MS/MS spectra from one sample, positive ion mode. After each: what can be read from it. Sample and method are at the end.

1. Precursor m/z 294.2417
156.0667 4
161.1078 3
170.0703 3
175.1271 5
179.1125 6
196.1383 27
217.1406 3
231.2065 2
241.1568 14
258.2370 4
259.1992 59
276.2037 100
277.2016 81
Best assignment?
The ion is C18H32NO2+. A better scan would help confirm this. Much of the strong signal is not assigned to this ion. It comes off at 10.8 min.

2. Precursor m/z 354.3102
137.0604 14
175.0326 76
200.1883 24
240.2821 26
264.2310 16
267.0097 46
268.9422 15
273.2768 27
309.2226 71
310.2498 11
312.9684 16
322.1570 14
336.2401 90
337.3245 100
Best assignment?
Tentative composition C20H40N3O2+. A better scan would help confirm this. Much of the strong signal is not assigned to this ion. It comes off at 11.0 min.

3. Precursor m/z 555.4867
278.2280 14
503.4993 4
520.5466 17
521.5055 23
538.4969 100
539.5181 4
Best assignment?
Tentative composition C36H63N2O2+. A better scan would help confirm this. Much of the strong signal is not assigned to this ion. It comes off at 10.3 min.

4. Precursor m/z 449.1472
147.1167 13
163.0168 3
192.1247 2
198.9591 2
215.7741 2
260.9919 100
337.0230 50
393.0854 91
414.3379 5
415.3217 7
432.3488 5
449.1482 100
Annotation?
Neutral losses: C4H8 to 393.0854. Formula candidates: C20H25N4O6S+ (score 0.56, explains 73%). If right, neutral C20H24N4O6S, [M+H]+. Assuming C20H25N4O6S+: main product ions: 393.0854 C16H17N4O6S+, 337.0230 C12H9N4O6S+, 260.9919 C6H5N4O6S+, 147.1167 C11H15+. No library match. It comes off at 11.2 min.

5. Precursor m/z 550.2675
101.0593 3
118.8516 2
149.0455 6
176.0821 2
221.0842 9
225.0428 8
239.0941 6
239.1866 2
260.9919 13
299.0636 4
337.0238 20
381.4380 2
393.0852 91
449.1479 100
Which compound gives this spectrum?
Low-mass fragments fit 149.0455 C6H5N4O+. Formula candidates: C26H40N5O6S+ (score 0.13, explains 91%). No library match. It comes off at 11.1 min.

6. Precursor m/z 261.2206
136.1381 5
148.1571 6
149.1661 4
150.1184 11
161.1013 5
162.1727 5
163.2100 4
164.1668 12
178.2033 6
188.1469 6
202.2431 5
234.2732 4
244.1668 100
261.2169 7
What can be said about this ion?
Tentative composition C18H29O+. A better scan would help confirm this. Much of the strong signal is not assigned to this ion. It comes off at 11.1 min.

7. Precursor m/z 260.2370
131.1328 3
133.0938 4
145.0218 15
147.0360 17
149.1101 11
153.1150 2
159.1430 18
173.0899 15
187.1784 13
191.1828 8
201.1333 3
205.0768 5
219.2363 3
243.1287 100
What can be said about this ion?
Tentative composition C18H30N+. A better scan would help confirm this. Much of the strong signal is not assigned to this ion. It comes off at 10.8 min.

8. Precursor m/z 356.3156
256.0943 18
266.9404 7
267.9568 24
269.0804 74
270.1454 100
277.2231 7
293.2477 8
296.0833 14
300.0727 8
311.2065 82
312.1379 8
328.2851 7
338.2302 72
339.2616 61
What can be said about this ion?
Tentative composition C21H42NO3+. A better scan would help confirm this. Much of the strong signal is not assigned to this ion. It comes off at 10.9 min.

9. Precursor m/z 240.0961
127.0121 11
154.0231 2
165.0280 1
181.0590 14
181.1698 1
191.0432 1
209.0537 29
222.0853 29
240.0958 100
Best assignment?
Neutral losses: H2O to 222.0853, CH5N to 209.0537. Formula: undetermined. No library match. It comes off at 10.8 min.

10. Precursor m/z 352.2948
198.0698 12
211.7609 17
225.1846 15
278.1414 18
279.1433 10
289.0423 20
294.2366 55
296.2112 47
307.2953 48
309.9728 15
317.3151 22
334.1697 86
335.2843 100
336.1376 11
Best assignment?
Tentative composition C20H38N3O2+. A better scan would help confirm this. Much of the strong signal is not assigned to this ion. It comes off at 11.0 min.

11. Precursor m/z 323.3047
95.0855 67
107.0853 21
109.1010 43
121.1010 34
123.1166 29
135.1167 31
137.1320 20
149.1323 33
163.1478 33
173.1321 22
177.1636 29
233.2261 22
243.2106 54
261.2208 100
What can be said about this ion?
Tentative composition C20H39N2O+. Another ion of the same compound would help confirm this. Confidence 0.84. It comes off at 11.0 min.
Assigned peaks: m/z 95.0855 C7H11+ | m/z 107.0853 C8H11+ | m/z 109.1010 C8H13+ | m/z 121.1010 C9H13+ | m/z 123.1166 C9H15+ | m/z 135.1167 C10H15+ | m/z 137.1320 C10H17+ | m/z 149.1323 C11H17+ | m/z 163.1478 C12H19+ | m/z 173.1321 C13H17+ | m/z 177.1636 C13H21+ | m/z 233.2261 C17H29+

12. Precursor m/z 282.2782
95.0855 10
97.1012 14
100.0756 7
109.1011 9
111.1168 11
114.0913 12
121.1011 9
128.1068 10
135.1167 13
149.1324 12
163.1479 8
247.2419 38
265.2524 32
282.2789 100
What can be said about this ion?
A weak lead: FA 18:1 amide, C18H35NO, [M+H]+. Confidence 0.53. It comes off at 11.0 min.
Assigned peaks: m/z 95.0855 C7H11+ | m/z 97.1012 C7H13+ | m/z 100.0756 C5H10NO+ | m/z 109.1011 C8H13+ | m/z 111.1168 C8H15+ | m/z 114.0913 C6H12NO+ | m/z 121.1011 C9H13+ | m/z 128.1068 C7H14NO+ | m/z 135.1167 C10H15+ | m/z 149.1324 C11H17+ | m/z 247.2419 C18H31+ | m/z 265.2524 C18H33O+ | m/z 282.2789 C18H36NO+ precursor

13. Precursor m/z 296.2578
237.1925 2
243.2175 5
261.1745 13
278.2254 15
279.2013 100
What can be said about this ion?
Tentative composition C18H34NO2+. Another ion of the same compound would help confirm this. Much of the strong signal is not assigned to this ion. It comes off at 10.9 min.

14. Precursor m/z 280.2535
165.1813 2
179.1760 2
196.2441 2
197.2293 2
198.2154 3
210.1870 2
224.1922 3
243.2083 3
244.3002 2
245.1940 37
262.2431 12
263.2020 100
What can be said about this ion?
Tentative composition C18H32NO+. What was isolated is the M+2 isotope of that ion. It comes off at 10.4 min.

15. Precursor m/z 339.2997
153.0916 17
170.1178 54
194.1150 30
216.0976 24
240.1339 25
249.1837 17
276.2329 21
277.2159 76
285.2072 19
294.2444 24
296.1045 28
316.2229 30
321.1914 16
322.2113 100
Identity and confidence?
The ion is C20H39N2O2+. A better scan would help confirm this. It comes off at 10.6 min.

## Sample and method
Source: Mus musculus
MS platform: LTQ Orbitrap Velos
Preparation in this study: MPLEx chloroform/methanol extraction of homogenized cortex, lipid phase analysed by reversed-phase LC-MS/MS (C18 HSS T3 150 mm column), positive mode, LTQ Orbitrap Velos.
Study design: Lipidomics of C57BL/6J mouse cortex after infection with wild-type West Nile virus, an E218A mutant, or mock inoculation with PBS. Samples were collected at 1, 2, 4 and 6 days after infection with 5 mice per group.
Extract: MPLEx chloroform/methanol, lipid phase
Time: 1 days
Treatment: mock (PBS)
Method: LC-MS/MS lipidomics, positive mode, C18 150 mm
Material: brain cortex
Strain: C57BL/6J
Project: Mouse cortex lipidome response to West Nile Virus
